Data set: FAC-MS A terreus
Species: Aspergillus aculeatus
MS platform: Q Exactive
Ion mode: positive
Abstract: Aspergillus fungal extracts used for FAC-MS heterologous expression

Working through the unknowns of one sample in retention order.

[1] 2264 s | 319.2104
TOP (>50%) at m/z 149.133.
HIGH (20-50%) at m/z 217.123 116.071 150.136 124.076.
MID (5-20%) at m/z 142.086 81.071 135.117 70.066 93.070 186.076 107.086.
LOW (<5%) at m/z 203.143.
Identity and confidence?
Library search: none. No formula scored well. Low-mass fragments fit 124.076 C7H10NO+, 116.071 C5H10NO2+, 107.086 C8H11+, 93.070 C7H9+, 81.071 C6H9+, 70.066 C4H8N+.

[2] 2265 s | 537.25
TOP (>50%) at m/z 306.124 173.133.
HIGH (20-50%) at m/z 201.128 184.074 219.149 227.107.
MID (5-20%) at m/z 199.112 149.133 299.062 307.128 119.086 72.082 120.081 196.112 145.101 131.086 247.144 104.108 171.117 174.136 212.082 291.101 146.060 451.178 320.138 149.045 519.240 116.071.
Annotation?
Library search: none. No formula scored well. Low-mass fragments fit 173.133 C13H17+, 171.117 C13H15+, 149.045 C5H9O5+, 145.101 C11H13+, 131.086 C10H11+, 120.081 C8H10N+, 119.086 C9H11+, 116.071 C5H10NO2+, 104.108 C5H14NO+, 72.082 C4H10N+.

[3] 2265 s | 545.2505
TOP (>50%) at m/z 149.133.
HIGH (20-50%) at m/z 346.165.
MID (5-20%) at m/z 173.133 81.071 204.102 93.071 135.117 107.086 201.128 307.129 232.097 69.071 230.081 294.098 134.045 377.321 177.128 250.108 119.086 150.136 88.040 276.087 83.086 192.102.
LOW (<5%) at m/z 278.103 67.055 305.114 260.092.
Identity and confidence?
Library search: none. No formula scored well. Low-mass fragments fit 173.133 C13H17+, 119.086 C9H11+, 107.086 C8H11+, 93.071 C7H9+, 88.040 C3H6NO2+, 83.086 C6H11+, 81.071 C6H9+, 69.071 C5H9+.

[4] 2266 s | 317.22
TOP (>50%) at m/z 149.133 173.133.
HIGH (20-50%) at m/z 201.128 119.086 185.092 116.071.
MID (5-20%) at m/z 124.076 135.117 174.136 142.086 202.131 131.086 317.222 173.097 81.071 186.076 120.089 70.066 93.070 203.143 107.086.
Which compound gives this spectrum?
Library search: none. No formula scored well. Low-mass fragments fit 124.076 C7H10NO+, 119.086 C9H11+, 116.071 C5H10NO2+, 107.086 C8H11+, 93.070 C7H9+, 81.071 C6H9+, 70.066 C4H8N+.

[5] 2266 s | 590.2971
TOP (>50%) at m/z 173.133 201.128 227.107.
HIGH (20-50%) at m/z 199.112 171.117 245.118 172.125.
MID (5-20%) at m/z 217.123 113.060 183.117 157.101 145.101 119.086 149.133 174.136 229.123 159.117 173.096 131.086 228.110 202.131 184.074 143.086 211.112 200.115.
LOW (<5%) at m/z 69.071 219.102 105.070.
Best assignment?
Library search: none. No formula scored well. Low-mass fragments fit 173.133 C13H17+, 171.117 C13H15+, 159.117 C12H15+, 157.101 C12H13+, 145.101 C11H13+, 143.086 C11H11+, 131.086 C10H11+, 119.086 C9H11+, 113.060 C6H9O2+.

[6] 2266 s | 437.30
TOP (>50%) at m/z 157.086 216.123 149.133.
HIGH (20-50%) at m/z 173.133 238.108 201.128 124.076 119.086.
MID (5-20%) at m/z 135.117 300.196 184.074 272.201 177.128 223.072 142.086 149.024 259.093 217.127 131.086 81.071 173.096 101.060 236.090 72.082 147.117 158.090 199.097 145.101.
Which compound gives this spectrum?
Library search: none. No formula scored well. Low-mass fragments fit 173.133 C13H17+, 147.117 C11H15+, 145.101 C11H13+, 131.086 C10H11+, 124.076 C7H10NO+, 119.086 C9H11+, 101.060 C5H9O2+, 81.071 C6H9+, 72.082 C4H10N+.

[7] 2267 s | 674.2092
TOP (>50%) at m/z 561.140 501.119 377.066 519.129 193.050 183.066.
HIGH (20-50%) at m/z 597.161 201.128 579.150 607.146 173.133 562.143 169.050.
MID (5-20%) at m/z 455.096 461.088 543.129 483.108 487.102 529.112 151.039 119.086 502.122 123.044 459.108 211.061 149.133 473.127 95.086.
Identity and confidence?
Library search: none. No formula scored well. Low-mass fragments fit 173.133 C13H17+, 123.044 C7H7O2+, 119.086 C9H11+, 95.086 C7H11+.

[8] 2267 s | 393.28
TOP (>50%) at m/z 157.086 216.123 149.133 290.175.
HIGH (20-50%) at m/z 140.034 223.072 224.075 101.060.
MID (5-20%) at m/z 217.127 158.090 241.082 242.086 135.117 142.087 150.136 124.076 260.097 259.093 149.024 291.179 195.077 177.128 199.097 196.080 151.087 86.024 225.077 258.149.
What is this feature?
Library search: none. No formula scored well. Low-mass fragments fit 140.034 C6H6NO3+, 124.076 C7H10NO+, 101.060 C5H9O2+, 86.024 C3H4NO2+.

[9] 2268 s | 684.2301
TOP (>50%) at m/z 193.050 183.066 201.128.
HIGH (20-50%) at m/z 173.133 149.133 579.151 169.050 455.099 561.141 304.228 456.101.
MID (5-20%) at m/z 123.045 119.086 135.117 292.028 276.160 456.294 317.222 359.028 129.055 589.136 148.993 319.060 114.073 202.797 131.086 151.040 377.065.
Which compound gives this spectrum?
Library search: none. No formula scored well. Low-mass fragments fit 173.133 C13H17+, 131.086 C10H11+, 123.045 C7H7O2+, 119.086 C9H11+.

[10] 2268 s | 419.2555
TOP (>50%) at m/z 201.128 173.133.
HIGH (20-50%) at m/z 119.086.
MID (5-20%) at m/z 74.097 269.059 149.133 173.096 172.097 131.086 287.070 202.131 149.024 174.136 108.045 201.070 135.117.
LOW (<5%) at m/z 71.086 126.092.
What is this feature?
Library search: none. No formula scored well. Low-mass fragments fit 173.133 C13H17+, 131.086 C10H11+, 119.086 C9H11+, 108.045 C6H6NO+, 74.097 C4H12N+.

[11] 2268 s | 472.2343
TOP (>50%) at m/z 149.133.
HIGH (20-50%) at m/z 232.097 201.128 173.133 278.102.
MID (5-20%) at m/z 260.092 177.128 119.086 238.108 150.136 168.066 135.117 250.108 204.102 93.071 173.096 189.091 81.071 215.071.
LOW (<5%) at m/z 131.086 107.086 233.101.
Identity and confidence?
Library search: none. No formula scored well. Low-mass fragments fit 173.133 C13H17+, 119.086 C9H11+, 93.071 C7H9+, 81.071 C6H9+.

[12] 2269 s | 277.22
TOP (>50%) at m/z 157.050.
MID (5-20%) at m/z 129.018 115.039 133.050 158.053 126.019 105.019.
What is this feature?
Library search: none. No formula scored well.

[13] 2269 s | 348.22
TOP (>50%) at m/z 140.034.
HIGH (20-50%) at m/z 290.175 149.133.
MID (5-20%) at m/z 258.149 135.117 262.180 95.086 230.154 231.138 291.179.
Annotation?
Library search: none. No formula scored well. Low-mass fragments fit 140.034 C6H6NO3+, 95.086 C7H11+.

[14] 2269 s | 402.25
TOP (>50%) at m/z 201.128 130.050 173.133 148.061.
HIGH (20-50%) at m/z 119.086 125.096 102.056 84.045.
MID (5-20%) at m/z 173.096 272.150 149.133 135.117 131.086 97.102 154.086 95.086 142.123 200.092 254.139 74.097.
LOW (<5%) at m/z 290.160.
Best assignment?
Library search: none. No formula scored well. Low-mass fragments fit 173.133 C13H17+, 131.086 C10H11+, 130.050 C5H8NO3+, 125.096 C8H13O+, 119.086 C9H11+, 102.056 C4H8NO2+, 97.102 C7H13+, 95.086 C7H11+, 84.045 C4H6NO+, 74.097 C4H12N+. Possible markers: 84.045 (glutamate or glutamine fragment).

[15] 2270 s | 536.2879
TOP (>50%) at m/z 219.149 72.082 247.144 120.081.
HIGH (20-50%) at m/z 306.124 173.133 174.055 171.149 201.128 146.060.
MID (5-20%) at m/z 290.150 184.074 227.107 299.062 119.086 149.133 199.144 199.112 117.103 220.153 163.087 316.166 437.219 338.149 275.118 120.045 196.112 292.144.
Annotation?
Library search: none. No formula scored well. Low-mass fragments fit 173.133 C13H17+, 120.081 C8H10N+, 119.086 C9H11+, 117.103 C5H13N2O+, 72.082 C4H10N+. Possible markers: 120.081 (phenylalanine immonium).

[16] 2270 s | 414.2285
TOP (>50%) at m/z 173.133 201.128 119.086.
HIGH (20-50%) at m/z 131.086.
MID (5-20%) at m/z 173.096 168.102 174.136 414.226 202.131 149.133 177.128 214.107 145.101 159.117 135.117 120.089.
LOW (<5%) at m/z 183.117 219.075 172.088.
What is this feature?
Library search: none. No formula scored well. Low-mass fragments fit 173.133 C13H17+, 159.117 C12H15+, 145.101 C11H13+, 131.086 C10H11+, 119.086 C9H11+.

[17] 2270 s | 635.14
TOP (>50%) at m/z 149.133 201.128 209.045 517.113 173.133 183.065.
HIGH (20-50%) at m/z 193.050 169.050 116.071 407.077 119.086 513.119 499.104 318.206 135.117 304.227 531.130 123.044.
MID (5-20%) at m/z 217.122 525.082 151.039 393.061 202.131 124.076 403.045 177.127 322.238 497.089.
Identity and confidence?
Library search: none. No formula scored well. Low-mass fragments fit 173.133 C13H17+, 124.076 C7H10NO+, 123.044 C7H7O2+, 119.086 C9H11+, 116.071 C5H10NO2+.

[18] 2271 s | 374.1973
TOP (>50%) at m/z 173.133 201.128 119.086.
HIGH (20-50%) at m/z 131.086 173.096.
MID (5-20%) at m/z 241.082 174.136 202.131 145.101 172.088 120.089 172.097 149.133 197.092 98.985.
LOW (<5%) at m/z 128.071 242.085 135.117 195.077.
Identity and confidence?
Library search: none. No formula scored well. Low-mass fragments fit 173.133 C13H17+, 145.101 C11H13+, 131.086 C10H11+, 119.086 C9H11+.

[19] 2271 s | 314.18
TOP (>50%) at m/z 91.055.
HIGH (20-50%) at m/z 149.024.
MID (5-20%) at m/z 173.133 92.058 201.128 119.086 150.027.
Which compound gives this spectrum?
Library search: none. No formula scored well. Low-mass fragments fit 119.086 C9H11+, 91.055 C7H7+. Possible markers: 91.055 (benzyl or tropylium).
